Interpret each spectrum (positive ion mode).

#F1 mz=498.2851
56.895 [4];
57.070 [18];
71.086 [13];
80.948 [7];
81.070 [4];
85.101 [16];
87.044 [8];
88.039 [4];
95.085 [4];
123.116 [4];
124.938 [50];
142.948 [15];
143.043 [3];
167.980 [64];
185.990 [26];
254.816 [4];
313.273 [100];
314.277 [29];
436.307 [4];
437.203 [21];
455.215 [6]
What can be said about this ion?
Tentative composition C22H45NO9P+. A better scan would help confirm this. tR 4.2 min.

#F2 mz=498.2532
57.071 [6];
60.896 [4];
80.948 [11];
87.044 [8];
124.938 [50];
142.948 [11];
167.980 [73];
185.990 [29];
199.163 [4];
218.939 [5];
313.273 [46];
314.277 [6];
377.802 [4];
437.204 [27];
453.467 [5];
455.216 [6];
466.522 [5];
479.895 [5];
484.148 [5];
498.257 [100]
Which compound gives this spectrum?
Not annotated. tR 4.2 min.

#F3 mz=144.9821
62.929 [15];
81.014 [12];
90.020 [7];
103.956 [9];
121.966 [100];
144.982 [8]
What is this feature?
Likely inorganic or metal-containing ion. tR 4.5 min.

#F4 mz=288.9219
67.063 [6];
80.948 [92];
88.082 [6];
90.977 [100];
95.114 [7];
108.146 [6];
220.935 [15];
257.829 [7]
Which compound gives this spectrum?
Likely inorganic or metal-containing ion. tR 4.6 min.

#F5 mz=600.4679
80.948 [4];
87.044 [3];
89.060 [100] [C4H9O2+];
133.086 [51] [C6H13O3+];
177.112 [15] [C8H17O4+];
415.253 [12] [C18H39O10+]
What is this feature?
[M+NH4]+ of C30H62O10; probably Polidocanol, CCCCCCCCCCCCOCCOCCOCCOCCOCCOCCOCCOCCOCCO or a near isomer. tR 4.8 min.
Candidates for C30H62O10 [M+NH4]+, with the chance of each: Polidocanol, CCCCCCCCCCCCOCCOCCOCCOCCOCCOCCOCCOCCOCCO 0.85 | something else 0.15

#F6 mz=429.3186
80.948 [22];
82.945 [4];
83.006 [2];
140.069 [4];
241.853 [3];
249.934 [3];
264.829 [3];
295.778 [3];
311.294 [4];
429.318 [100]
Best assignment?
Ion formula C22H46NaO6+; adduct and structure open. This ion alone may not settle the call. tR 4.9 min.

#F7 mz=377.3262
57.070 [22] [C4H9+];
71.086 [18] [C5H11+];
80.948 [18];
82.945 [4];
85.101 [11] [C6H13+];
89.060 [59];
133.086 [21];
151.096 [3];
195.123 [21] [C8H19O5+];
239.842 [3];
337.104 [100]
Best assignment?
Ion formula C21H45O5+; adduct and structure open. tR 5.1 min.

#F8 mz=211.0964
80.948 [11];
88.953 [4];
105.034 [61] [C7H5O+ benzoyl];
149.060 [100] [C9H9O2+ (C2H6O2 lost)];
150.063 [8]
Identity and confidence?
[M+H]+ of C11H14O4, probably 2-(2-Hydroxyethoxy)ethyl benzoate, O=C(OCCOCCO)c1ccccc1. Likely class: Benzene and substituted derivatives. tR 5.1 min.
Candidates for C11H14O4 [M+H]+, with the chance of each: 2-(2-Hydroxyethoxy)ethyl benzoate, O=C(OCCOCCO)c1ccccc1 0.75 | something else 0.25

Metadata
Organism or sample type: Leptospira
Acquired on: Q Exactive
Preparation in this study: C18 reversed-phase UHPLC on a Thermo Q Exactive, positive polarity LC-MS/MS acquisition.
Study design: Leptospira was grown in two media (EMJH and a second medium, MM) and sampled after different cultivation times to determine how long cultivation is needed to detect enough molecules by mass spectrometry. Runs include a solvent blank, a standard mix and resuspension samples.
Sample: method: C18 RP-UHPLC Q Exactive positive mode
Repository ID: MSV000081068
